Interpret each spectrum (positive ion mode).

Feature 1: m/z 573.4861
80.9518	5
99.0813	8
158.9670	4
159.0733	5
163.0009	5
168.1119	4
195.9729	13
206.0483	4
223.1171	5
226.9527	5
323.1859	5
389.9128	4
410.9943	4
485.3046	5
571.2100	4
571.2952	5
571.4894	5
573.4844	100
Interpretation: Best ion formula, uncertain: C35H66NaO4+. Another ion of the same compound would help confirm this. RT 9.8 min.

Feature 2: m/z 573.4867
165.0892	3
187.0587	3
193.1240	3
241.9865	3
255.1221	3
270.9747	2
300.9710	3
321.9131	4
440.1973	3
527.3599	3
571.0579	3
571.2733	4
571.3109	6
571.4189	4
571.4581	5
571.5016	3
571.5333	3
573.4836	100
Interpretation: Best ion formula, uncertain: C35H66NaO4+. Another ion of the same compound would help confirm this. RT 9.8 min.

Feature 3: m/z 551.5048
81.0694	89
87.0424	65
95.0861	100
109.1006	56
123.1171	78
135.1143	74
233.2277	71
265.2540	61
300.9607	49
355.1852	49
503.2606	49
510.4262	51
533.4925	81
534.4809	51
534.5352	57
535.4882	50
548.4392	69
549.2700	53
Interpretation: Neutral losses: H2O to 533.4925. Best ion formula, uncertain: C35H67O4+. RT 9.9 min.

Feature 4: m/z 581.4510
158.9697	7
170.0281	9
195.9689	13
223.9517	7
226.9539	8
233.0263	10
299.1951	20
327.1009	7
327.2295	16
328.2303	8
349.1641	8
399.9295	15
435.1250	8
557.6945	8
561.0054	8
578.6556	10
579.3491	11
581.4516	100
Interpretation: Best ion formula, uncertain: C36H62NaO4+. A better scan would help confirm this. RT 10.0 min.

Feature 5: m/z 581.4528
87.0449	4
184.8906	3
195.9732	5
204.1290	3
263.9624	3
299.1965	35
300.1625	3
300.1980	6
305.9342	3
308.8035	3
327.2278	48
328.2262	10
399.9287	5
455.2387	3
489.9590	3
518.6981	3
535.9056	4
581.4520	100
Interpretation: Best ion formula, uncertain: C36H62NaO4+. Estimated probability 0.74. RT 10.0 min.
Structure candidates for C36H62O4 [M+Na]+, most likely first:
- 8% CCCCCC=CCC=CCC=CCC=CCCCC(=O)OC(CCCCCCCCCCCCC)CC(=O)O
- 7% CCCCCC=CCC=CCC=CCC=CCCCC(=O)OC(CCCCCCCCCCCCCC)C(=O)O
- 6% CCCCCC=CCC=CCC=CCC=CCCCC(=O)OC(CCCCCCCC)CCCCCCC(=O)O
- 5% CCCCCC=CCC=CCC=CCC=CCCCC(=O)OC(CCCCCCCCC)CCCCCC(=O)O
- 5% CCCCCC=CCC=CCC=CCC=CCCCC(=O)OC(CCCCC)CCCCCCCCCC(=O)O
- 69% something else

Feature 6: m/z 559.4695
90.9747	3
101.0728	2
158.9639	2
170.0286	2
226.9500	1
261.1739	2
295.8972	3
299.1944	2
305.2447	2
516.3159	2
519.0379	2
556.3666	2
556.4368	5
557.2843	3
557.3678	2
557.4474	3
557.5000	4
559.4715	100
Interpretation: Best ion formula, uncertain: C36H63O4+. A better scan would help confirm this. RT 10.0 min.

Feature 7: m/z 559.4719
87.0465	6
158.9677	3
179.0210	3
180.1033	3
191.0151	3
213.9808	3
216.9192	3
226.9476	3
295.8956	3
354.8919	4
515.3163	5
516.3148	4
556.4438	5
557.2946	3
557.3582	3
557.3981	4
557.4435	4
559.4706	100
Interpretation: Best ion formula, uncertain: C36H63O4+. A better scan would help confirm this. RT 10.1 min.

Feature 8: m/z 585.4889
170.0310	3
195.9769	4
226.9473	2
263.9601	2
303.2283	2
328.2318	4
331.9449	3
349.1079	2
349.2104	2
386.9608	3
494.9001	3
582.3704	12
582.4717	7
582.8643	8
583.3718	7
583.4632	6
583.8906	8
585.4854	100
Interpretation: Best ion formula, uncertain: C36H66NaO4+. A better scan would help confirm this. RT 10.1 min.

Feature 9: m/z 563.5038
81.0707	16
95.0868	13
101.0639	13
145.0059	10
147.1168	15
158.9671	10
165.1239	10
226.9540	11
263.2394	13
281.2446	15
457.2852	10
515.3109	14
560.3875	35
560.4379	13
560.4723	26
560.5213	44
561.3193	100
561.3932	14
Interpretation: Best ion formula, uncertain: C36H67O4+. A better scan would help confirm this. Some main peaks are unassigned, so the spectrum may be mixed. RT 10.1 min.

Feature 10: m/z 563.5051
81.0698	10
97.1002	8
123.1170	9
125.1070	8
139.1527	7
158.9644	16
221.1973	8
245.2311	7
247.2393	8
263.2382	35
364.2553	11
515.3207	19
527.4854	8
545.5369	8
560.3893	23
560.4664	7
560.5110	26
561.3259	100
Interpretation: Best ion formula, uncertain: C36H67O4+. A better scan would help confirm this. Some main peaks are unassigned, so the spectrum may be mixed. RT 10.1 min.

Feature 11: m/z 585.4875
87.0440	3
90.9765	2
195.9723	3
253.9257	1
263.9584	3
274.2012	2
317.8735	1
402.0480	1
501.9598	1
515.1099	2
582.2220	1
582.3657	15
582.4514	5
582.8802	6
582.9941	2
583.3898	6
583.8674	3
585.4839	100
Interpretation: Best ion formula, uncertain: C36H66NaO4+. A better scan would help confirm this. RT 10.1 min.

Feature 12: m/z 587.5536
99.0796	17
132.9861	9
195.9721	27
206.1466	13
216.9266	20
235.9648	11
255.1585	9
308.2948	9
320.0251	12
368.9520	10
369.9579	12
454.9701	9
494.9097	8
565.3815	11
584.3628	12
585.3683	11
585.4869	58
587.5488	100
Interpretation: Best ion formula, uncertain: C36H72N2NaO2+. Another ion of the same compound would help confirm this. Some main peaks are unassigned, so the spectrum may be mixed. RT 10.2 min.

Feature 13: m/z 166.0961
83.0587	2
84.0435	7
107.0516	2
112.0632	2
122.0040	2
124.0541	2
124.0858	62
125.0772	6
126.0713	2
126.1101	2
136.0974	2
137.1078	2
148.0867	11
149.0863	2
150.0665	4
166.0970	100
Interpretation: Neutral losses: H2O to 148.0867, C2H2O to 124.0858. Likely formula C8H11N3O ([M+H]+, ion C8H12N3O+). RT 10.3 min.

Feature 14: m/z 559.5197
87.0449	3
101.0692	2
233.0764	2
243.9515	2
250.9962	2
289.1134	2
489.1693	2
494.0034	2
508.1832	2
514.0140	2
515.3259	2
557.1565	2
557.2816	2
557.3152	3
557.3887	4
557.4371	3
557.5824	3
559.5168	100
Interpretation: Best ion formula, uncertain: C34H68N2NaO2+. Another ion of the same compound would help confirm this. RT 10.3 min.

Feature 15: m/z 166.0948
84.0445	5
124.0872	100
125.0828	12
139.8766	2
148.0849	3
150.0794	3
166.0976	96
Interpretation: Best ion formula, uncertain: C10H13O2+. The selected precursor is its M+1 isotope peak. Estimated probability 0.58. RT 10.3 min.

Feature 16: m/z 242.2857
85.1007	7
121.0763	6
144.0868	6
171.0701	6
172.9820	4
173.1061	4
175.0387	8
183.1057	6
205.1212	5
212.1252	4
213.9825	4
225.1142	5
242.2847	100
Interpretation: Best ion formula, uncertain: C16H36N+. A better scan would help confirm this. RT 10.4 min.

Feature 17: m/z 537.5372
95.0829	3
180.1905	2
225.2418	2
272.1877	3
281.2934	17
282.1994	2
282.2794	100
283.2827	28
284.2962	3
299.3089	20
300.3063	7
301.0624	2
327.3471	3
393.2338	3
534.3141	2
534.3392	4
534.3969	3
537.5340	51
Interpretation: Tentatively N-[2-(hexadecanoylamino)ethyl]hexadecanamide, CCCCCCCCCCCCCCCC(=O)NCCNC(=O)CCCCCCCCCCCCCCC or a related isomer (C34H68N2O2, [M+H]+). Class: Fatty Acyls. Estimated probability 0.65. RT 10.4 min.
Structure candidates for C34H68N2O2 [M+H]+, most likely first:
- 65% N-[2-(hexadecanoylamino)ethyl]hexadecanamide, CCCCCCCCCCCCCCCC(=O)NCCNC(=O)CCCCCCCCCCCCCCC
- 35% something else

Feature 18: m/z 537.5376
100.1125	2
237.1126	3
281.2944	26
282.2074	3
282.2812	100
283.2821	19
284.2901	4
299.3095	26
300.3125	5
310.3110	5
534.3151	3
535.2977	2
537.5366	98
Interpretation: Tentatively N-[2-(hexadecanoylamino)ethyl]hexadecanamide, CCCCCCCCCCCCCCCC(=O)NCCNC(=O)CCCCCCCCCCCCCCC or a related isomer (C34H68N2O2, [M+H]+). Class: Fatty Acyls. Estimated probability 0.66. RT 10.4 min.
Structure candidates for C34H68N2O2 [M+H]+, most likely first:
- 66% N-[2-(hexadecanoylamino)ethyl]hexadecanamide, CCCCCCCCCCCCCCCC(=O)NCCNC(=O)CCCCCCCCCCCCCCC
- 34% something else

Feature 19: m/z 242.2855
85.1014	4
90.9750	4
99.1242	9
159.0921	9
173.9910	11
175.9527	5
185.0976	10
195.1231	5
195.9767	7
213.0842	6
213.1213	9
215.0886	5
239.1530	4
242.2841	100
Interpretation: Best ion formula, uncertain: C16H36N+. A better scan would help confirm this. RT 10.4 min.

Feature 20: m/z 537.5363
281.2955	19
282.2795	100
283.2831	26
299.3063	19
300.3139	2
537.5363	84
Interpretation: Tentatively N-[2-(hexadecanoylamino)ethyl]hexadecanamide, CCCCCCCCCCCCCCCC(=O)NCCNC(=O)CCCCCCCCCCCCCCC or a related isomer (C34H68N2O2, [M+H]+). Class: Fatty Acyls. Estimated probability 0.68. RT 10.4 min.
Structure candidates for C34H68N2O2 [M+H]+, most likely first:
- 68% N-[2-(hexadecanoylamino)ethyl]hexadecanamide, CCCCCCCCCCCCCCCC(=O)NCCNC(=O)CCCCCCCCCCCCCCC
- 32% something else

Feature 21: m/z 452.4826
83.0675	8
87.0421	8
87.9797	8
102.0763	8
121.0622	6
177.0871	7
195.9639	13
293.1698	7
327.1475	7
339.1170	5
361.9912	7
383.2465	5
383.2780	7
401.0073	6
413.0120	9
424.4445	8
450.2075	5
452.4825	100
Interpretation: Best ion formula, uncertain: C30H62NO+. A better scan would help confirm this. RT 10.4 min.

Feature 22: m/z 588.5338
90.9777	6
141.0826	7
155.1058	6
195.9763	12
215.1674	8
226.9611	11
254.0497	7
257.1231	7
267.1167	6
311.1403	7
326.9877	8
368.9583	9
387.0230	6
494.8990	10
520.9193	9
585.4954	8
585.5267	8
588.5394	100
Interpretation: Best ion formula, uncertain: C38H70NO3+. A better scan would help confirm this. RT 10.5 min.

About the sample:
Species: Homo sapiens
MS platform: impact
Extract: ethanol-water (9:1)
Clinical group: healthy
Material: feces
Time: day 0
Method: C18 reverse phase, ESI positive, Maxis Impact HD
Data set: Malawi Legume Study
